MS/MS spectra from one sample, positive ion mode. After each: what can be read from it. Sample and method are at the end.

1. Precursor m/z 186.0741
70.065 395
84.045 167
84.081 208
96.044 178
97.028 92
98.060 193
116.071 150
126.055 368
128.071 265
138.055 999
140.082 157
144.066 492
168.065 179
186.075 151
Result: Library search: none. No formula scored well. Low-mass fragments fit 144.066 C6H10NO3+, 116.071 C5H10NO2+, 84.081 C5H10N+, 70.065 C4H8N+. RT = 19 s

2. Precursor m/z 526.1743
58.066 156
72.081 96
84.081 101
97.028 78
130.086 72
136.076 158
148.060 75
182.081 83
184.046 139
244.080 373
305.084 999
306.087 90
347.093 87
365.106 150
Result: Ion C18H33NNaO15+, likely [M+Na]+ of C18H33NO15; structure open. (p = 0.82). RT = 20 s.
Peak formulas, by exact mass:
  58.066 C3H8N+
  72.081 C4H10N+
  84.081 C5H10N+
  97.028 C5H5O2+
  130.086 C6H12NO2+
  136.076 C8H10NO+
  148.060 C5H10NO4+
  182.081 C9H12NO3+
  184.046 C4H10NO7+
  244.080 C8H15NNaO6+
  305.084 C10H18NaO9+
  347.093 C12H20NaO10+

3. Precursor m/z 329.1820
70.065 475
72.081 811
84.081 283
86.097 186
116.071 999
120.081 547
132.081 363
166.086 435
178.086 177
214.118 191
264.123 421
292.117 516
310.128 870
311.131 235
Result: Tentatively Val-Asn-Pro, CC(C)C(N)C(=O)NC(CC(N)=O)C(=O)N1CCCC1C(=O)O or a related isomer (C14H24N4O5, [M+H]+). (p = 0.50). RT = 29 s.
Possible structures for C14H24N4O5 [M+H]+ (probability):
  Val-Asn-Pro, CC(C)C(N)C(=O)NC(CC(N)=O)C(=O)N1CCCC1C(=O)O 11%
  Asn-Val-Pro, CC(C)C(NC(=O)C(N)CC(N)=O)C(=O)N1CCCC1C(=O)O 6%
  not listed 83%
Peak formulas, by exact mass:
  70.065 C4H8N+
  72.081 C4H10N+
  84.081 C5H10N+
  86.097 C5H12N+
  116.071 C5H10NO2+
  120.081 C8H10N+
  132.081 C9H10N+
  166.086 C9H12NO2+
  178.086 C10H12NO2+
  214.118 C9H16N3O3+

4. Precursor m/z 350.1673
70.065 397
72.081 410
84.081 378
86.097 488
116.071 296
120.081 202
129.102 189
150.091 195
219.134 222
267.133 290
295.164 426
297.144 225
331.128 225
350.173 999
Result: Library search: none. No formula scored well. Low-mass fragments fit 120.081 C8H10N+, 116.071 C5H10NO2+, 86.097 C5H12N+, 84.081 C5H10N+, 72.081 C4H10N+, 70.065 C4H8N+. RT = 38 s

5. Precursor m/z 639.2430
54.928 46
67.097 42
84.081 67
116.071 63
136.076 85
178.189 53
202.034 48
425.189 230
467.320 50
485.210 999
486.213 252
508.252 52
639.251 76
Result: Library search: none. No formula scored well. Low-mass fragments fit 136.076 C8H10NO+, 116.071 C5H10NO2+, 84.081 C5H10N+. RT = 40 s

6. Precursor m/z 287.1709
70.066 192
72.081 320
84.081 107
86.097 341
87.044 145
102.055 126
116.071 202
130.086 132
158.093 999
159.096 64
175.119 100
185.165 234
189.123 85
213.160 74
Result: Ion formula probably C12H23N4O4+. Another ion of the same compound would help confirm this. (p = 0.53). RT = 41 s.
Peak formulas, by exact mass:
  70.066 C4H8N+
  72.081 C4H10N+
  84.081 C5H10N+
  86.097 C5H12N+
  87.044 C4H7O2+
  102.055 C4H8NO2+
  116.071 C5H10NO2+
  130.086 C6H12NO2+
  158.093 C6H12N3O2+
  175.119 C6H15N4O2+
  185.165 C10H21N2O+
  189.123 C8H17N2O3+ (loss of C4H6N2O)
  213.160 C11H21N2O2+ (loss of CH2N2O2)

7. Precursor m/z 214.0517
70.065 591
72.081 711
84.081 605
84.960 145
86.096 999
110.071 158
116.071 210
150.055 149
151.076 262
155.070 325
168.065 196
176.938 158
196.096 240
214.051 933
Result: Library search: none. No formula scored well. Low-mass fragments fit 116.071 C5H10NO2+, 84.081 C5H10N+, 72.081 C4H10N+, 70.065 C4H8N+. RT = 44 s

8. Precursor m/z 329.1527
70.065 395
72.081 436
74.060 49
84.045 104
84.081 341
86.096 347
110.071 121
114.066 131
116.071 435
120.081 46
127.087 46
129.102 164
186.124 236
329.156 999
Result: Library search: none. No formula scored well. Low-mass fragments fit 120.081 C8H10N+, 116.071 C5H10NO2+, 114.066 C4H8N3O+, 86.096 C5H12N+, 84.081 C5H10N+, 84.045 C4H6NO+, 74.060 C3H8NO+, 72.081 C4H10N+, 70.065 C4H8N+. RT = 45 s

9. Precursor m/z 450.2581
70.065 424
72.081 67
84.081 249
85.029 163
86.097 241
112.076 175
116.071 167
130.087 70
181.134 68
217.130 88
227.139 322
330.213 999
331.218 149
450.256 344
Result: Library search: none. No formula scored well. Low-mass fragments fit 130.087 C6H12NO2+, 116.071 C5H10NO2+, 112.076 C6H10NO+, 86.097 C5H12N+, 85.029 C4H5O2+, 84.081 C5H10N+, 72.081 C4H10N+, 70.065 C4H8N+. RT = 46 s

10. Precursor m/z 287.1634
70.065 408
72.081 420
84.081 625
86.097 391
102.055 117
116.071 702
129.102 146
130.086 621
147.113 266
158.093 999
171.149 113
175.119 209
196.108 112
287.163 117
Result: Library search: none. No formula scored well. Low-mass fragments fit 86.097 C5H12N+, 84.081 C5H10N+, 72.081 C4H10N+, 70.065 C4H8N+. RT = 48 s

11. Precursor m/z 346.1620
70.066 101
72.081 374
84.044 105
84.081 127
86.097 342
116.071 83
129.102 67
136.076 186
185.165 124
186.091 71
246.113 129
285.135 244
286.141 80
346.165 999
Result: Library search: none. No formula scored well. Low-mass fragments fit 116.071 C5H10NO2+, 86.097 C5H12N+, 84.081 C5H10N+, 84.044 C4H6NO+, 72.081 C4H10N+, 70.066 C4H8N+. RT = 60 s

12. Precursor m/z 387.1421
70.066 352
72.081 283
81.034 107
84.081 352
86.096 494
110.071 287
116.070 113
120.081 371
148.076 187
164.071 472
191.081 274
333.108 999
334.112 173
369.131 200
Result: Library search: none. No formula scored well. Losses from the precursor: H2O to 369.131. Low-mass fragments fit 120.081 C8H10N+, 116.070 C5H10NO2+, 86.096 C5H12N+, 84.081 C5H10N+, 81.034 C5H5O+, 72.081 C4H10N+, 70.066 C4H8N+. RT = 75 s

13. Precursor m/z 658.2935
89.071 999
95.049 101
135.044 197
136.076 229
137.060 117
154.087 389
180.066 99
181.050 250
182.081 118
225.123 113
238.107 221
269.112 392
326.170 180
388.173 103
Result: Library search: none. No formula scored well. Low-mass fragments fit 154.087 C8H12NO2+, 89.071 C3H9N2O+. RT = 83 s

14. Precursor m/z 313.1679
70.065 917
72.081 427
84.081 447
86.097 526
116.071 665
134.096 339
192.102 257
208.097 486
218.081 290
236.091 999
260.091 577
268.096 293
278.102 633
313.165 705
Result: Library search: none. No formula scored well. Low-mass fragments fit 134.096 C9H12N+, 116.071 C5H10NO2+, 86.097 C5H12N+, 84.081 C5H10N+, 72.081 C4H10N+, 70.065 C4H8N+. RT = 87 s

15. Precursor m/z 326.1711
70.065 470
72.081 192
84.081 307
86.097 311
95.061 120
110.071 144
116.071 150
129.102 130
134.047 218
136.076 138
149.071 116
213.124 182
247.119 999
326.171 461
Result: Ion formula probably C15H24N3O5+. Another ion of the same compound would help confirm this. (p = 0.55). RT = 88 s.
Peak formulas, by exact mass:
  70.065 C4H8N+
  72.081 C4H10N+
  84.081 C5H10N+
  86.097 C5H12N+
  95.061 C5H7N2+
  110.071 C5H8N3+
  116.071 C5H10NO2+
  129.102 C6H13N2O+
  134.047 C7H6N2O+•
  136.076 C8H10NO+
  149.071 C8H9N2O+
  213.124 C10H17N2O3+
  247.119 C14H17NO3+•
  326.171 C15H24N3O5+ precursor

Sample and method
Sample origin: Mus musculus
Instrument: Q Exactive
Preparation in this study: C18 reversed-phase UHPLC with Thermo Q Exactive, positive polarity LC-MS/MS.
Study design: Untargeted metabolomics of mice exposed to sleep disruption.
Strain: C57BL/6N
Method: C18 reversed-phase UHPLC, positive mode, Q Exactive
Treatment: sleep disruption (group not specified)
Data set: ONR MouseStudy
